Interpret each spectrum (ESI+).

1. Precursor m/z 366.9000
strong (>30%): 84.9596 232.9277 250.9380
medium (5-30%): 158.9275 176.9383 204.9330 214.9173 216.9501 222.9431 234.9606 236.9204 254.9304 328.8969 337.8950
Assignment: Reads as inorganic or metal-containing ion. Eluted at 0.2 min.

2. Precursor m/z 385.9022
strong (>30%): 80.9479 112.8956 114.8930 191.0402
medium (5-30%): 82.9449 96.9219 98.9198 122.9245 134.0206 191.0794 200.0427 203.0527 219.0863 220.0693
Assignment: Reads as inorganic or metal-containing ion. A better scan would help confirm this. Eluted at 0.2 min.

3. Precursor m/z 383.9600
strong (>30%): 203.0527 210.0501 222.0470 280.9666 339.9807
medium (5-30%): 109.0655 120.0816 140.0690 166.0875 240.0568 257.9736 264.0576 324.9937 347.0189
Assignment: Small ions: 120.0816 C8H10N+, 109.0655 C7H9O+. Eluted at 0.4 min.

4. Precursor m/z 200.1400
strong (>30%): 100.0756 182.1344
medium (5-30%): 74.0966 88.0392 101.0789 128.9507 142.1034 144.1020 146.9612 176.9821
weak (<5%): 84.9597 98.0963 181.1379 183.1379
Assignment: Small ions: 88.0392 C3H6NO2+, 74.0966 C4H12N+. Eluted at 0.5 min.

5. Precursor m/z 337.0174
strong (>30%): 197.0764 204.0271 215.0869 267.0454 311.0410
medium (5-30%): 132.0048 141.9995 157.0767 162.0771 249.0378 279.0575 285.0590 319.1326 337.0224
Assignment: Not annotated. Eluted at 0.7 min.

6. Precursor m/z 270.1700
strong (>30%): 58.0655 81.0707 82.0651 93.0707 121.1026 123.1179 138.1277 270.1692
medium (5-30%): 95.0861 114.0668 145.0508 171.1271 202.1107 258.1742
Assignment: Tentative composition C14H24NO4+. Eluted at 1.8 min.
Fragment ions: 58.0655: C3H8N+ | 81.0707: C6H9+ | 82.0651: C5H8N+ | 93.0707: C7H9+ | 95.0861: C7H11+ | 123.1179: C9H15+ | 138.1277: C9H16N+ | 270.1692: C14H24NO4+ precursor

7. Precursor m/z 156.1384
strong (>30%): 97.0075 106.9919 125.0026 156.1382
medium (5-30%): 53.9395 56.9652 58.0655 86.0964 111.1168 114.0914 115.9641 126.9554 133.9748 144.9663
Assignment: Tentative composition C9H18NO+. Much of the strong signal is not assigned to this ion. Eluted at 2.0 min.

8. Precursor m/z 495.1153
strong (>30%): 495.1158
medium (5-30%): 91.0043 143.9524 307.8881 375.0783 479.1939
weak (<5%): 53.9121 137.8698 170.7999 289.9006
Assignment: Composition C18H24N4NaO9S+; not identified further. Another ion of the same compound would help confirm this. Eluted at 2.3 min.

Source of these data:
Species: Homo sapiens
Instrument: Q Exactive
Preparation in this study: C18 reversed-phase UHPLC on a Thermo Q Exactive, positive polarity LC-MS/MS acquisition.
Material: blood plasma
Method: C18 RP-UHPLC, positive mode, Q Exactive
Project: ONR HumanStudy
Tags: Sleep
